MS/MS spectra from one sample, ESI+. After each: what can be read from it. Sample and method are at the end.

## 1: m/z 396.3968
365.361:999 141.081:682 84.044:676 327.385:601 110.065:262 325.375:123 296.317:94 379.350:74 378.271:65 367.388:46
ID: Composition C24H50N3O+; not identified further. A better scan would help confirm this. Some main peaks are unassigned, so the spectrum may be mixed. It comes off at 566 s.

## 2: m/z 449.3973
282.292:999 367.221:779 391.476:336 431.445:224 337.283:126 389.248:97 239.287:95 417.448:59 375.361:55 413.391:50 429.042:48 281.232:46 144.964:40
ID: Tentative composition C24H53N2O5+. Another ion of the same compound would help confirm this. Some main peaks are unassigned, so the spectrum may be mixed. It comes off at 574 s.

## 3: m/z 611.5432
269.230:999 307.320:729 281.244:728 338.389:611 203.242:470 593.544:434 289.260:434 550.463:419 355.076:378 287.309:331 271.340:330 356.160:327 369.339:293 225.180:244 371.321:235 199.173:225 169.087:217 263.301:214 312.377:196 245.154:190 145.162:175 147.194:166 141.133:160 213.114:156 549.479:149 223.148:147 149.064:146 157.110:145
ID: Tentative composition C41H71O3+. Some main peaks are unassigned, so the spectrum may be mixed. It comes off at 991 s.

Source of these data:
Organism or sample type: Homo sapiens
Acquired on: LTQ Orbitrap Velos
Preparation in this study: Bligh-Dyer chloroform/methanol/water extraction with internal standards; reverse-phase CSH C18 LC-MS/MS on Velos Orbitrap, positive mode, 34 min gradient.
Run details: strain: HEK293T; material: cells; treatment: GFP plasmid; time: 48 h
Data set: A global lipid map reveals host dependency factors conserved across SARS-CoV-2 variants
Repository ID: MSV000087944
